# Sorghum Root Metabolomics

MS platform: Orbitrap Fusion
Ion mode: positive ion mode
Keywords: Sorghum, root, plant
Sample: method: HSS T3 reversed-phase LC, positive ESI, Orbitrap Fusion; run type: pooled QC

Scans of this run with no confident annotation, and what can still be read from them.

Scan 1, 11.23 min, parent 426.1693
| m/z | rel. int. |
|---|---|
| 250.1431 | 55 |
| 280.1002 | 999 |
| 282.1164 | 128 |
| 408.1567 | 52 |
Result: Best ion formula, uncertain: C19H28N3O6S+.
Annotated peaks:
  250.1431 = C14H20NO3+
  280.1002 = C14H18NO3S+
  408.1567 = C19H26N3O5S+
Candidates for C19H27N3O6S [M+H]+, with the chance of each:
  NC(CCC(=O)NC(CSCCCc1ccccc1)C(=O)NCC(=O)O)C(=O)O, p=0.18
  none of these, p=0.82

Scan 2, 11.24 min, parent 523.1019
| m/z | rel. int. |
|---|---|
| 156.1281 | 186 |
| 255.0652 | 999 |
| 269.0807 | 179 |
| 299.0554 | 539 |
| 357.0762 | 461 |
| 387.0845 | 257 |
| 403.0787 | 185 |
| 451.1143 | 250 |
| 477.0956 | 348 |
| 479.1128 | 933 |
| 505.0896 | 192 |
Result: Best ion formula, uncertain: C30H19O9+.

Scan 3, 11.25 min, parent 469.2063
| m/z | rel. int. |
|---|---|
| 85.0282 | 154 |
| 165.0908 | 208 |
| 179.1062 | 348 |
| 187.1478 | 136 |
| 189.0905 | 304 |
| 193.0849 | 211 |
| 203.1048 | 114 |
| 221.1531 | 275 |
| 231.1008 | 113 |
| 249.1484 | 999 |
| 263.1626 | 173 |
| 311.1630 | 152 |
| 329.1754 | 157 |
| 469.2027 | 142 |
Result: Fragments with one fitting formula: 165.0908 C10H13O2+, 85.0282 C4H5O2+.

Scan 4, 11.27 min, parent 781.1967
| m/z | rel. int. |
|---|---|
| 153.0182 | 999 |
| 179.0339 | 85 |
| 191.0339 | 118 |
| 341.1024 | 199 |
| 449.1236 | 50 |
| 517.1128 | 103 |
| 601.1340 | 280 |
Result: Best ion formula, uncertain: C38H37O18+.
Annotated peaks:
  153.0182 = C7H5O4+
  179.0339 = C9H7O4+
  191.0339 = C10H7O4+
  517.1128 = C28H21O10+

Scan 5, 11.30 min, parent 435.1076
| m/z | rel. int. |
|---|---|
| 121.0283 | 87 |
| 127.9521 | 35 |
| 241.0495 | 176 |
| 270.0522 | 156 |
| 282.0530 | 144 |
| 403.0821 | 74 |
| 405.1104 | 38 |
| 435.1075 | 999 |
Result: Ranked ion formulas (unconfirmed): C19H24NaO8S+ (score 0.09, explains 82%).

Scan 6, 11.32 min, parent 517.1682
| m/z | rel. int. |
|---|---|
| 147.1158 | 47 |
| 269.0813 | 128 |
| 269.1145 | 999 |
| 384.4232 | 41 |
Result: Best ion formula, uncertain: C24H30NaO11+.
Annotated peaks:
  147.1158 = C11H15+
  269.1145 = C15H18NaO3+

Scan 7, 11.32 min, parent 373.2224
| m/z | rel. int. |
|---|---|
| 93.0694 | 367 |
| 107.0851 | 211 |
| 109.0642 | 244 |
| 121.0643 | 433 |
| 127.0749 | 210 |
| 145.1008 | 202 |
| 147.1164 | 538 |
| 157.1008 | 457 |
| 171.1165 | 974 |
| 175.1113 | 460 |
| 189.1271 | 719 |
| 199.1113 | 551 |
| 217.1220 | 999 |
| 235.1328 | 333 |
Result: Ranked ion formulas (unconfirmed): C19H33O7+ (score 0.70, explains 87%). If right, neutral C19H32O7, [M+H]+. Assuming C19H33O7+: fragments: 199.1113 C14H15O+, 189.1271 C13H17O+, 175.1113 C12H15O+, 171.1165 C13H15+, 157.1008 C12H13+, 147.1164 C11H15+, 145.1008 C11H13+, 127.0749 C7H11O2+, 121.0643 C8H9O+, 109.0642 C7H9O+, 107.0851 C8H11+, 93.0694 C7H9+.

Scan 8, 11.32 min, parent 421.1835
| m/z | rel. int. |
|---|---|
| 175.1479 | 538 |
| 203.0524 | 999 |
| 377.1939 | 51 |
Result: Ion C20H30NaO8+, likely [M+Na]+ of C20H30O8; structure open.
Annotated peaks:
  175.1479 = C13H19+
  203.0524 = C6H12NaO6+

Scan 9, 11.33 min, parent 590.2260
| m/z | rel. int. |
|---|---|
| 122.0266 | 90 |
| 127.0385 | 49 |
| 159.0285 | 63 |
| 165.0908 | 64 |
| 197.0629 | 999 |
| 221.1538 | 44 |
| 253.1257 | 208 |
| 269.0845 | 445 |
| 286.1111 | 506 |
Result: Fragments with one fitting formula: 165.0908 C10H13O2+, 159.0285 C6H7O5+.

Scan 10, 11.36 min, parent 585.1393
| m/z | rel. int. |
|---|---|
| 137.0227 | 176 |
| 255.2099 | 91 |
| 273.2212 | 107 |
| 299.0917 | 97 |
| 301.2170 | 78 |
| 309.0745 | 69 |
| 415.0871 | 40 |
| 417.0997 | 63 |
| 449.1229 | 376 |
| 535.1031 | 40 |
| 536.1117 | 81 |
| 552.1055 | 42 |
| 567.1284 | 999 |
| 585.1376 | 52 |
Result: Best ion formula, uncertain: C32H25O11+.
Annotated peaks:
  137.0227 = C7H5O3+
  309.0745 = C18H13O5+
  449.1229 = C25H21O8+
  567.1284 = C32H23O10+
  585.1376 = precursor

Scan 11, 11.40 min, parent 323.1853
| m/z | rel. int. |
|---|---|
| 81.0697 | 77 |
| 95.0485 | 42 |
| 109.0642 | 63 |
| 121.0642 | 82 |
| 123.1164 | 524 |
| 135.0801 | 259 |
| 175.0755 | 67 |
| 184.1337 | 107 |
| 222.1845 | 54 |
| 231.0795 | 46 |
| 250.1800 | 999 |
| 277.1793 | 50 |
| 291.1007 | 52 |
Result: The ion is C18H27O5+. This scan alone may not settle the call. Some main peaks are unassigned, so the spectrum may be mixed.

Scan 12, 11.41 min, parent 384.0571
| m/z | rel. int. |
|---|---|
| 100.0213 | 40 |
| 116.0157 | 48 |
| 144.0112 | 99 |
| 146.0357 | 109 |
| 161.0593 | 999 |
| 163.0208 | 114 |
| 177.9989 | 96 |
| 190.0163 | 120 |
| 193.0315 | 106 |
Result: Best ion formula, uncertain: C16H18NO6S2+.
Annotated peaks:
  100.0213 = C4H6NS+
  116.0157 = C4H6NOS+
  144.0112 = C5H6NO2S+
  146.0357 = C9H6O2+•
  161.0593 = C10H9O2+
  163.0208 = C9H7OS+
  177.9989 = C5H8NO2S2+
  190.0163 = C6H8NO4S+
  193.0315 = C10H9O2S+

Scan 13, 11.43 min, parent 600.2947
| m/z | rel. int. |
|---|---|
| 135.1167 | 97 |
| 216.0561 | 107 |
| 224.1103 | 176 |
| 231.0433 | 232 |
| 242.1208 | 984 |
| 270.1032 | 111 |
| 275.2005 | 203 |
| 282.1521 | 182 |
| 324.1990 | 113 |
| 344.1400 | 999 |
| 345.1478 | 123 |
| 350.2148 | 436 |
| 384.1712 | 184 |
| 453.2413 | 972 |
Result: Fragments with one fitting formula: 135.1167 C10H15+.

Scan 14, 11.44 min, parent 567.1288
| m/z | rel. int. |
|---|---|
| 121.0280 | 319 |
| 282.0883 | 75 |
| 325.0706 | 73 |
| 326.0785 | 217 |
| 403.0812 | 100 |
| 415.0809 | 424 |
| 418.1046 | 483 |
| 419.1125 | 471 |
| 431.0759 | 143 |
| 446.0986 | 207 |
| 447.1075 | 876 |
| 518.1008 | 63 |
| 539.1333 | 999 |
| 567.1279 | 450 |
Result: Ion C32H23O10+, likely [M+H]+ of C32H22O10; structure open.
Annotated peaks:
  121.0280 = C7H5O2+
  325.0706 = C18H13O6+
  415.0809 = C24H15O7+
  418.1046 = C24H18O7+•
  431.0759 = C24H15O8+
  446.0986 = C25H18O8+•
  539.1333 = C31H23O9+
  567.1279 = precursor

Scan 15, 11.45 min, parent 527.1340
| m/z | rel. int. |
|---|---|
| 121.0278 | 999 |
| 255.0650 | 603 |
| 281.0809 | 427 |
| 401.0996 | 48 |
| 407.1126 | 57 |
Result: Best ion formula, uncertain: C30H23O9+.
Annotated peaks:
  121.0278 = C7H5O2+
  255.0650 = C15H11O4+
  281.0809 = C17H13O4+
  401.0996 = C24H17O6+

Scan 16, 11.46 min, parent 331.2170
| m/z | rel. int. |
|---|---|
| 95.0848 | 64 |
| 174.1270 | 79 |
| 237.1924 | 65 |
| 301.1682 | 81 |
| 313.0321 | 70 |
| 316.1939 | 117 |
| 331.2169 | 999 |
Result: The ion is C23H27N2+.

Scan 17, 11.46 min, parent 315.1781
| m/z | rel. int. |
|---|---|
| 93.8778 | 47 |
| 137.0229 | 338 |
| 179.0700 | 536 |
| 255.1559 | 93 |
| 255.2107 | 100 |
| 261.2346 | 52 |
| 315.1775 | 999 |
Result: Best ion formula, uncertain: C14H28NaO6+. Another ion of the same compound would help confirm this.

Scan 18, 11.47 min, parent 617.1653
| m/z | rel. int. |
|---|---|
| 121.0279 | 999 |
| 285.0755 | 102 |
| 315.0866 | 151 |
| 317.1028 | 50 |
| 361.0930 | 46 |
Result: Best ion formula, uncertain: C33H29O12+.
Annotated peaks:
  121.0279 = C7H5O2+
  285.0755 = C16H13O5+
Candidates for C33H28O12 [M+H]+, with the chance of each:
  O=C(OCCC(OC(=O)c1ccc(O)cc1)C(COC(=O)c1ccc(O)cc1)OC(=O)c1ccc(O)cc1)c1ccc(O)cc1, p=0.08
  O=C(OCC(COC(=O)c1cccc(O)c1)(COC(=O)c1cccc(O)c1)COC(=O)c1cccc(O)c1)c1cccc(O)c1, p=0.05
  O=C(OCC(COC(=O)c1ccccc1O)(COC(=O)c1ccccc1O)COC(=O)c1ccccc1O)c1ccccc1O, p=0.04
  O=C(OCC(COC(=O)c1ccc(O)cc1)(COC(=O)c1ccc(O)cc1)COC(=O)c1ccc(O)cc1)c1ccc(O)cc1, p=0.04
  none of these, p=0.79

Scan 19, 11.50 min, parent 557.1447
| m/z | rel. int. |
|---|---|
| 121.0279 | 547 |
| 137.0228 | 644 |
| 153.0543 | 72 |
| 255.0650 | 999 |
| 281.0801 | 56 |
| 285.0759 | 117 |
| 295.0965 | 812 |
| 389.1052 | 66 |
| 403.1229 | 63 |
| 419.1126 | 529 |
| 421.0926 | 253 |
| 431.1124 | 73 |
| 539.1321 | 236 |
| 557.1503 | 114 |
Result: Ion C31H25O10+, likely [M+H]+ of C31H24O10; structure open.
Annotated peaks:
  121.0279 = C7H5O2+
  137.0228 = C7H5O3+
  153.0543 = C8H9O3+
  255.0650 = C15H11O4+
  281.0801 = C17H13O4+
  295.0965 = C18H15O4+
  431.1124 = C25H19O7+
  539.1321 = C31H23O9+

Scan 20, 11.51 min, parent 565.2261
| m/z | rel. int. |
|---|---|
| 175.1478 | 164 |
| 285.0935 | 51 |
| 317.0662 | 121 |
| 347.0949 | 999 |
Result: Ion C26H38NaO12+, likely [M+Na]+ of C26H38O12; structure open.

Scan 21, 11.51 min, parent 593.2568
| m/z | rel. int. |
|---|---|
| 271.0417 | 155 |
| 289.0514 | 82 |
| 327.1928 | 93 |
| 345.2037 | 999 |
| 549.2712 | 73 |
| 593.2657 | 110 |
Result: Ion C28H42NaO12+, likely [M+Na]+ of C28H42O12; structure open.

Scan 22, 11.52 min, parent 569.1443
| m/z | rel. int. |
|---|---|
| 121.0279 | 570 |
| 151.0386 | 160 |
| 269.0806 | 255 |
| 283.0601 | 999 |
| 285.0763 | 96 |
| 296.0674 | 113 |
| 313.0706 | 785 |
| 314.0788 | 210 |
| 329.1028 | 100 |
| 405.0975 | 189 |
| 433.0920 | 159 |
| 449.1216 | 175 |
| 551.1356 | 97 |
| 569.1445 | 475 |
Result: Best ion formula, uncertain: C32H25O10+.
Annotated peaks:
  121.0279 = C7H5O2+
  151.0386 = C8H7O3+
  269.0806 = C16H13O4+
  283.0601 = C16H11O5+
  296.0674 = C17H12O5+•
  313.0706 = C17H13O6+
  449.1216 = C25H21O8+
  569.1445 = precursor

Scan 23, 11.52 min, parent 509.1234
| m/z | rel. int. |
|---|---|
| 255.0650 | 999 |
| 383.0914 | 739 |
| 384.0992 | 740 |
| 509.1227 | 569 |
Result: Best ion formula, uncertain: C30H21O8+. Another ion of the same compound would help confirm this.

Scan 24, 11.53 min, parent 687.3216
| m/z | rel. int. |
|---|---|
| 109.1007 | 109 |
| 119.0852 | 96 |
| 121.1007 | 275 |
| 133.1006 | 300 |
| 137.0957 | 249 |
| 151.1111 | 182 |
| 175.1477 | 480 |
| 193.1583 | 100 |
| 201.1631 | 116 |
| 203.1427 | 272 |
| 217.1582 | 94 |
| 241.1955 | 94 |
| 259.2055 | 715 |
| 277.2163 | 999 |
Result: Fragments with one fitting formula: 151.1111 C10H15O+, 137.0957 C9H13O+, 133.1006 C10H13+, 121.1007 C9H13+, 119.0852 C9H11+, 109.1007 C8H13+.

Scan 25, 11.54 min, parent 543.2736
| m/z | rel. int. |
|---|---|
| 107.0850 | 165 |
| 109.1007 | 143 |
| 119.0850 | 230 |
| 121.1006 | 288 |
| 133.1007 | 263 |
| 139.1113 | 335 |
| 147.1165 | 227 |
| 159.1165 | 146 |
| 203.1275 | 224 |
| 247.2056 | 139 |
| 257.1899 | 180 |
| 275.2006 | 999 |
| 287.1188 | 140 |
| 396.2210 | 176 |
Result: Fragments with one fitting formula: 159.1165 C12H15+, 147.1165 C11H15+, 139.1113 C9H15O+, 133.1007 C10H13+, 121.1006 C9H13+, 119.0850 C9H11+, 109.1007 C8H13+, 107.0850 C8H11+.

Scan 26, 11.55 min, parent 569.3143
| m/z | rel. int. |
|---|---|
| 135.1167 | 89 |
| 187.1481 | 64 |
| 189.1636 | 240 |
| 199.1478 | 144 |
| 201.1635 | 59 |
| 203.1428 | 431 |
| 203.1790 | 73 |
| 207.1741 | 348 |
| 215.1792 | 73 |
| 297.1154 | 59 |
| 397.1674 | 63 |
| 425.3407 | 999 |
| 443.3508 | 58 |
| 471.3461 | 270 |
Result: Ion C30H49O8S+, likely [M+H]+ of C30H48O8S; structure open.
Annotated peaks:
  135.1167 = C10H15+
  187.1481 = C14H19+
  189.1636 = C14H21+
  199.1478 = C15H19+
  201.1635 = C15H21+
  203.1428 = C14H19O+
  203.1790 = C15H23+
  207.1741 = C14H23O+
  215.1792 = C16H23+
  297.1154 = C15H21O4S+
  397.1674 = C20H29O6S+
  425.3407 = C29H45O2+
  443.3508 = C29H47O3+
  471.3461 = C30H47O4+

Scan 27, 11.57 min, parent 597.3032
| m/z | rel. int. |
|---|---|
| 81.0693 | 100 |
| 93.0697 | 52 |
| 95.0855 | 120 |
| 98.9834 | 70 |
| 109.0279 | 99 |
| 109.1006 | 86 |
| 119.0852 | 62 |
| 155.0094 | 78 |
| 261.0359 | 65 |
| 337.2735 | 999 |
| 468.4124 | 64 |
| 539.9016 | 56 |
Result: Tentatively the lipid LPI 18:2 (C27H49O12P, [M+H]+).
Annotated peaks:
  81.0693 = C6H9+
  93.0697 = C7H9+
  95.0855 = C7H11+
  98.9834 = H4O4P+
  109.0279 = C6H5O2+
  109.1006 = C8H13+
  119.0852 = C9H11+
  155.0094 = C3H8O5P+
  261.0359 = C6H14O9P+
  337.2735 = C21H37O3+

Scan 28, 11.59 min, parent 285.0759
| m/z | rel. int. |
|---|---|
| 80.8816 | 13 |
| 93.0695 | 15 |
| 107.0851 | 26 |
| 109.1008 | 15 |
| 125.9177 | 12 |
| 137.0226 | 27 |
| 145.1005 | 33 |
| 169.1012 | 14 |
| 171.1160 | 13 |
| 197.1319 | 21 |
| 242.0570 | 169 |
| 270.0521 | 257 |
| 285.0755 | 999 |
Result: [M+H]+ of C16H12O5; a weak lead is Acacetin, COc1ccc(-c2cc(=O)c3c(O)cc(O)cc3o2)cc1 or something close to it.
Annotated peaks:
  137.0226 = C7H5O3+
  169.1012 = C13H13+
  242.0570 = C14H10O4+•
  270.0521 = C15H10O5+•
  285.0755 = precursor
Candidates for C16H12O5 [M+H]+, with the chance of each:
  Acacetin, COc1ccc(-c2cc(=O)c3c(O)cc(O)cc3o2)cc1, p=0.20
  Genkwanin, COc1cc(O)c2c(=O)cc(-c3ccc(O)cc3)oc2c1, p=0.08
  none of these, p=0.72

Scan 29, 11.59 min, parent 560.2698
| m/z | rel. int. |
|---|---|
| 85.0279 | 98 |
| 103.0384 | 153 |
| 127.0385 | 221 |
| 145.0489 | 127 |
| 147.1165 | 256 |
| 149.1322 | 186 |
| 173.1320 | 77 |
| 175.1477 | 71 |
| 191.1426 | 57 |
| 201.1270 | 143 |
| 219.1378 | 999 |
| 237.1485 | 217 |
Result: Ion C26H42NO12+, likely [M+NH4]+ of C26H38O12; structure open.
Annotated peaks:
  85.0279 = C4H5O2+
  103.0384 = C4H7O3+
  127.0385 = C6H7O3+
  145.0489 = C6H9O4+
  147.1165 = C11H15+
  149.1322 = C11H17+
  173.1320 = C13H17+
  175.1477 = C13H19+
  191.1426 = C13H19O+
  201.1270 = C14H17O+
  219.1378 = C14H19O2+
  237.1485 = C14H21O3+
